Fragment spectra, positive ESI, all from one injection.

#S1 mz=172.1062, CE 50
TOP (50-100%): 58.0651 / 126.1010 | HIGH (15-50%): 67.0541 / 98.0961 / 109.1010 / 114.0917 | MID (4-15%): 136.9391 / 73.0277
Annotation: Mass differences fit CH2O2 to 126.1010. The spectrum may be mixed. RT 5.3 min.

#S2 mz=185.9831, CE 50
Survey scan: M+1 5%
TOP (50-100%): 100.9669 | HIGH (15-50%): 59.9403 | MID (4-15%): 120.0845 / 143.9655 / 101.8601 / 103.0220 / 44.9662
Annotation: Reads as inorganic or metal-containing ion. Confidence 0.65. RT 5.3 min.

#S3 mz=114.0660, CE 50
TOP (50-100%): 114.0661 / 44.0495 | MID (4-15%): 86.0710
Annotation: Likely Creatinine, CN1CC(=O)NC1=N (C4H7N3O, [M+H]+). Confidence 0.85. RT 5.3 min.
Structure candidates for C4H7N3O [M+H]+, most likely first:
  Creatinine, CN1CC(=O)NC1=N: 85%
  something else: 15%
Annotated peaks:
  44.0495: C2H6N+ loss of C2H2N2O
  86.0710: C3H8N3+ loss of CO
  114.0661: precursor

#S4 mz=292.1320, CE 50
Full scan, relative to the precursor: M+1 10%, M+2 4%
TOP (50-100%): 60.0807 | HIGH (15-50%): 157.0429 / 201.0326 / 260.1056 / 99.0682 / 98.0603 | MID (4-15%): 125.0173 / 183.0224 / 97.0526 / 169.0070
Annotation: Mass differences fit CH4O to 260.1056. Candidate ion formulas, none certain: C11H22N3O4S+ 0.77. Top candidate: [M+H]+ of C11H21N3O4S. Under C11H22N3O4S+: assigned ions: 260.1056 C10H18N3O3S+, 157.0429 C6H9N2OS+, 125.0173 C5H5N2S+, 98.0603 C5H8NO+, 60.0807 C3H10N+. RT 5.3 min.

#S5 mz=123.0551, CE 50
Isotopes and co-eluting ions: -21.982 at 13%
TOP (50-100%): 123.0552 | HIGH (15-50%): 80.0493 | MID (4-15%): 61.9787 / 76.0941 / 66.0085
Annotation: Ion C6H7N2O+, likely [M+H]+ of C6H6N2O; structure open. Confidence 0.87. RT 5.3 min.
Structure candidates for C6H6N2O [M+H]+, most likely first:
  Nicotinamide, NC(=O)c1cccnc1: 43%
  4H-pyrrolo[1,2-e][1,2,5]oxadiazine, C1=NOc2cccn2C1: 14%
  Isonicotinamide, NC(=O)c1ccncc1: 9%
  something else: 34%
Annotated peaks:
  80.0493: C5H6N+ loss of HNCO
  123.0552: precursor

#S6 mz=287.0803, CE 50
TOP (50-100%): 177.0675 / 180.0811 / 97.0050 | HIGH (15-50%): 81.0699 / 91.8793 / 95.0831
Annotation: Ion C9H21O6P2+, likely [M+H]+ of C9H20O6P2; structure open. Confidence 0.72. RT 5.3 min.
Structure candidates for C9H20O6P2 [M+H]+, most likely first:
  CCC1(COP(C)(=O)OC)COP(C)(=O)OC1: 39%
  something else: 61%
Annotated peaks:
  81.0699: C6H9+
  97.0050: CH6O3P+
  177.0675: C7H14O3P+

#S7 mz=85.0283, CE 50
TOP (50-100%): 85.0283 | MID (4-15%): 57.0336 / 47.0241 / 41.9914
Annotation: Ion C4H5O2+, likely [M+H]+ of C4H4O2; structure open. RT 5.2 min.

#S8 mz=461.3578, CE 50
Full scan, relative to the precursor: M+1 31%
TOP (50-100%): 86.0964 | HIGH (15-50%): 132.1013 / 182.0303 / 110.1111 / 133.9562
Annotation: Ion formula probably C24H49N2O6+. Class: Carboxylic acids and derivatives. Confidence 0.73. RT 5.2 min.
Annotated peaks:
  86.0964: C5H12N+
  132.1013: C6H14NO2+

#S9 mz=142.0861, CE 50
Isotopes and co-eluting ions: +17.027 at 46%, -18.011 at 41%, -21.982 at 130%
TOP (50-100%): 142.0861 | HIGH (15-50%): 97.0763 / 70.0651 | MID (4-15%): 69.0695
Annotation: Ion C7H12NO2+, likely [M+H]+ of C7H11NO2; structure open. Confidence 0.72. RT 5.3 min.
Structure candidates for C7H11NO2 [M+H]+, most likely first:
  2-(1-hydroxyethenyl)pyrrolidine-1-carbaldehyde, C=C(O)C1CCCN1C=O: 7%
  2-acetylpyrrolidine-1-carbaldehyde, CC(=O)C1CCCN1C=O: 3%
  something else: 90%
Annotated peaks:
  69.0695: C5H9+ loss of C2H3NO2
  70.0651: C4H8N+ loss of C3H4O2
  142.0861: precursor

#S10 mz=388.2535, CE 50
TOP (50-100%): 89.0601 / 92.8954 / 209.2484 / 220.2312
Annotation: Likely Octaethylene glycol, OCCOCCOCCOCCOCCOCCOCCOCCO (C16H34O9, [M+NH4]+). Some main peaks are unassigned, so the spectrum may be mixed. RT 5.3 min.

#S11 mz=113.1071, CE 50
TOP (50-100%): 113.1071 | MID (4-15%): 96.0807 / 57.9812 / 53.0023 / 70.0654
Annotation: Ion C6H13N2+, likely [M+H]+ of C6H12N2; structure open. Confidence 0.80. RT 5.2 min.
Annotated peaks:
  70.0654: C4H8N+ loss of C2H5N
  96.0807: C6H10N+ loss of NH3
  113.1071: precursor

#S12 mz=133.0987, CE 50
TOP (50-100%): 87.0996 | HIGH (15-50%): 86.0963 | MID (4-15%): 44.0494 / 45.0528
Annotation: Not annotated. The spectrum may be mixed. RT 5.2 min.

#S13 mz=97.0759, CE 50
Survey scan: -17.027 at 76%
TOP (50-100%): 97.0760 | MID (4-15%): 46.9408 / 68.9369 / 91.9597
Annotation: Ion formula C5H9N2+; adduct and structure open. This scan alone may not settle the call. RT 5.3 min.

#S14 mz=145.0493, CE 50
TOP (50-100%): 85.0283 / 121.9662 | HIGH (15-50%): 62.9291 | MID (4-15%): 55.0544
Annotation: Ion formula C6H9O4+; adduct and structure open. RT 5.2 min.

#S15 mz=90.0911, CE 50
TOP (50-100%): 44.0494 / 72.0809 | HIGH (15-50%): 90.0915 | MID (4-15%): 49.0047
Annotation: Ion C4H12NO+, likely [M+H]+ of C4H11NO; structure open. Class: Organonitrogen compounds. Confidence 0.85. The spectrum may be mixed. RT 5.3 min.
Structure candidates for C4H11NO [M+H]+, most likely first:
  Dimethylethanolamine, CN(C)CCO: 42%
  2-(ethylamino)ethanol, CCNCCO: 7%
  something else: 51%
Annotated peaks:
  44.0494: C2H6N+ loss of C2H6O
  72.0809: C4H10N+ loss of H2O
  90.0915: precursor

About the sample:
Species: Homo sapiens (uninfected)
Instrument: Thermo Orbitrap Exploris 240
Health: uninfected
Dose: 41 µM
Material: red blood cells
Time: 8 h
Run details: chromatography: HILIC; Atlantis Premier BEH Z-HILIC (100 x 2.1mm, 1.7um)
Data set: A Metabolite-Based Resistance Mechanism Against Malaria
